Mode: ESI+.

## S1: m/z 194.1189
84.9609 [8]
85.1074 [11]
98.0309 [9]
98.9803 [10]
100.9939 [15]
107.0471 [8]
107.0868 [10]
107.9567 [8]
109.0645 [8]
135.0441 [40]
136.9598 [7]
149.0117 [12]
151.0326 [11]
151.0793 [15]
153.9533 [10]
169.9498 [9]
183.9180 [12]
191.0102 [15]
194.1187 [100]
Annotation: Ion formula probably C11H16NO2+. This scan alone may not settle the call. RT 8.9 min.

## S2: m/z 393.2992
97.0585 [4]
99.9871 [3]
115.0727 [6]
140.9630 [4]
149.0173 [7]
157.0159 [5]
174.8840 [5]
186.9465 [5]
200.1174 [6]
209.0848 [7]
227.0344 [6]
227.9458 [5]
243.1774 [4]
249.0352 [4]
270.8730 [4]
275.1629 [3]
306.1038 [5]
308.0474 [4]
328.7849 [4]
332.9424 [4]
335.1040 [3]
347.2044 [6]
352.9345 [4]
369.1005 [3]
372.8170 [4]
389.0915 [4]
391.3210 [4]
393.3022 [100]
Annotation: Ion formula probably C22H42NaO4+. This ion alone may not settle the call. RT 8.9 min.

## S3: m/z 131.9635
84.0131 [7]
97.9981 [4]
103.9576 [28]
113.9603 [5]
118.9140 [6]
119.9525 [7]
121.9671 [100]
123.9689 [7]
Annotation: Likely inorganic or metal-containing ion. Confidence 0.80. RT 8.9 min.

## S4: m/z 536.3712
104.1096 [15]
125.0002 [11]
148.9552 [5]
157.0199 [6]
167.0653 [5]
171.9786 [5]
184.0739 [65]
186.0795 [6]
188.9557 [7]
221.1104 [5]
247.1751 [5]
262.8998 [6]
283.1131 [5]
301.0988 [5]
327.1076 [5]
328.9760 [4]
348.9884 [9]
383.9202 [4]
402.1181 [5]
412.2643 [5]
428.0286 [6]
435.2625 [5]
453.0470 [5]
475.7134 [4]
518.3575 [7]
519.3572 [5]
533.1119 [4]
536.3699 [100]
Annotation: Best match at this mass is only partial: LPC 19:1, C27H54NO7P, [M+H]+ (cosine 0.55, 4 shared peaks). RT 9.0 min.

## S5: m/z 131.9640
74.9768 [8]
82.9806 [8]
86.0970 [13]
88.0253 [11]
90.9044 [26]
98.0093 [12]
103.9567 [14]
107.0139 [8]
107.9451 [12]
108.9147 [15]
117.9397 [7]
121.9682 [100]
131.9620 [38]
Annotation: Likely inorganic or metal-containing ion. Confidence 0.80. RT 9.0 min.

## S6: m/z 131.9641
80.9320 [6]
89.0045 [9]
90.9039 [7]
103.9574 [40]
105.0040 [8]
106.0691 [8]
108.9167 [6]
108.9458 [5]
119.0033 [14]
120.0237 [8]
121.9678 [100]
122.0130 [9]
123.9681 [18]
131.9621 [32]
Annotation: Likely inorganic or metal-containing ion. Confidence 0.80. RT 9.0 min.

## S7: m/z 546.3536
85.1019 [3] <C6H13+>
86.0971 [9] <C5H12N+>
104.1073 [3] <C5H14NO+>
113.9662 [2]
115.9573 [2]
146.9828 [40] <C2H5NaO4P+>
151.1503 [3] <C11H19+>
151.9790 [2]
184.0745 [9]
206.0527 [2]
212.0523 [4]
240.0998 [3]
241.1021 [2]
265.9440 [2]
294.0858 [2]
323.2349 [2]
341.3071 [30] <C21H41O3+>
342.3165 [7]
487.2821 [26] <C23H45NaO7P+ loss of C3H9N>
488.2927 [6]
506.3052 [2]
506.3570 [4]
526.4996 [4]
541.8203 [2]
543.3433 [9]
543.8421 [7]
544.3391 [3]
546.3541 [100] <C26H54NNaO7P+ precursor>
Annotation: Likely the lipid LPC 18:0 (C26H54NO7P, [M+Na]+). Confidence 0.73. RT 9.0 min.

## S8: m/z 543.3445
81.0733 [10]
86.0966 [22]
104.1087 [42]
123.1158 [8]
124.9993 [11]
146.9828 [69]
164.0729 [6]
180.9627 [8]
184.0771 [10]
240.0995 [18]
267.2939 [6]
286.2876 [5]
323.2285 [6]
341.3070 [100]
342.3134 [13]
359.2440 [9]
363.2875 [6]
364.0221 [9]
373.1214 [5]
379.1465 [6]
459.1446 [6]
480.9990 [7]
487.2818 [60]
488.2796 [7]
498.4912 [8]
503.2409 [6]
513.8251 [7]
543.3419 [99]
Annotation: No confident match or formula. RT 9.0 min.

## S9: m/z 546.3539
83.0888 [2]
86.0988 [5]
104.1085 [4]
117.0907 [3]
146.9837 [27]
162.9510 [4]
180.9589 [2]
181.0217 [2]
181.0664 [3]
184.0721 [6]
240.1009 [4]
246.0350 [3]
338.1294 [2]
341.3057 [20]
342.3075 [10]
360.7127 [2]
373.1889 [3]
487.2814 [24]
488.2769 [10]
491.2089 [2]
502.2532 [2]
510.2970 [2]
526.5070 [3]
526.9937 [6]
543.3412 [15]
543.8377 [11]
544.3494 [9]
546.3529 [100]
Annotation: No confident match or formula. RT 9.0 min.

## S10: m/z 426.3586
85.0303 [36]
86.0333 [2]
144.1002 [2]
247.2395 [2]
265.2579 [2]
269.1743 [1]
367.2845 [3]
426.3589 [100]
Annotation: Ion formula C25H48NO4+; adduct and structure open. This scan alone may not settle the call. RT 9.1 min.

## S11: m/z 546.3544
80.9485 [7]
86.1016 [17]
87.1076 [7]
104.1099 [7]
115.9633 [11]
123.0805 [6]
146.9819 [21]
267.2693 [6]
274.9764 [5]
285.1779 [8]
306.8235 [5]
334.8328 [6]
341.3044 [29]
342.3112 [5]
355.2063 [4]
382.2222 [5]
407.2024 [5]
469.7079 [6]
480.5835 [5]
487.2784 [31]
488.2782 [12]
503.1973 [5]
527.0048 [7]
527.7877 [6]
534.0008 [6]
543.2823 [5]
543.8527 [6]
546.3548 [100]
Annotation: Ion formula C26H54NNaO7P+; adduct and structure open. This ion alone may not settle the call. RT 9.1 min.

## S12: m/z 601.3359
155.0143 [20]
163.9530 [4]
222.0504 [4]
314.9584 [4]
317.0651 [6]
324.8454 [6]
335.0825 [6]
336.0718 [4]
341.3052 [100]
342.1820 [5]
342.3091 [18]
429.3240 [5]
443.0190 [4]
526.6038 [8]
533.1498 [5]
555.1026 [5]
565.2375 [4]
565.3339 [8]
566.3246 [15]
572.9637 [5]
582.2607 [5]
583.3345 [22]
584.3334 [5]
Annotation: Ion formula probably C27H54O12P+. RT 9.1 min.

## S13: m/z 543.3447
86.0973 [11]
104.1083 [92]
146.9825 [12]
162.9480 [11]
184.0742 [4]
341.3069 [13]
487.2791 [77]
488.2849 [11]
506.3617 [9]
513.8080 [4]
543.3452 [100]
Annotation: Unknown. RT 9.2 min.

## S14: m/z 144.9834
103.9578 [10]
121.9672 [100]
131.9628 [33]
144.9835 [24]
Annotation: Ion formula probably C5H2N2NaS+. The call may need more than this one scan. Much of the strong signal is not assigned to this ion. RT 9.2 min.

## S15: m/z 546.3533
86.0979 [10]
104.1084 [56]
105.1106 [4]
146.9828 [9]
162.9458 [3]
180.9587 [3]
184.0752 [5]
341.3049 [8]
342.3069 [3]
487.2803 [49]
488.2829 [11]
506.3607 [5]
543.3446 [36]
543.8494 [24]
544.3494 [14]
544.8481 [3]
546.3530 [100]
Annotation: No confident match or formula. RT 9.2 min.

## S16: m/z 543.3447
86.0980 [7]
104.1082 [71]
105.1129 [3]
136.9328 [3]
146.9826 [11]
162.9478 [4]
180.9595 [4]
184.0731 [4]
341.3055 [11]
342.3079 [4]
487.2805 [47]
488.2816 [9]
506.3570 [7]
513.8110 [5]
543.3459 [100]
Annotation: No confident match or formula. RT 9.2 min.

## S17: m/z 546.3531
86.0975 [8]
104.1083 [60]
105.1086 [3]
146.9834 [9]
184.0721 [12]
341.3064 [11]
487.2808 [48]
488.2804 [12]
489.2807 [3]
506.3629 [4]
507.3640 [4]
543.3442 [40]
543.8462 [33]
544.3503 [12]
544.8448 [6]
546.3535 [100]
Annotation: Unassigned. RT 9.2 min.

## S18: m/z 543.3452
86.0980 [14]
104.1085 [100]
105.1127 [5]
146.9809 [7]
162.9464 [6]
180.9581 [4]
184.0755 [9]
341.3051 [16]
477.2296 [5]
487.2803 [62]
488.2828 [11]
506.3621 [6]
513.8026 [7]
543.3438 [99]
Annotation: Unknown. RT 9.2 min.

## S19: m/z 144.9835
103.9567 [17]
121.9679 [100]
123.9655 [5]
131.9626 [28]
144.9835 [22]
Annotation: Ion formula probably C5H2N2NaS+. The call may need more than this one scan. Much of the strong signal is not assigned to this ion. RT 9.2 min.

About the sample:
Organism: Mus musculus
Mass spectrometer: maXis 4G
Sample metadata: setting: germ-free; extract: methanol; dose: 10x dilution; material: peripheral blood plasma
Data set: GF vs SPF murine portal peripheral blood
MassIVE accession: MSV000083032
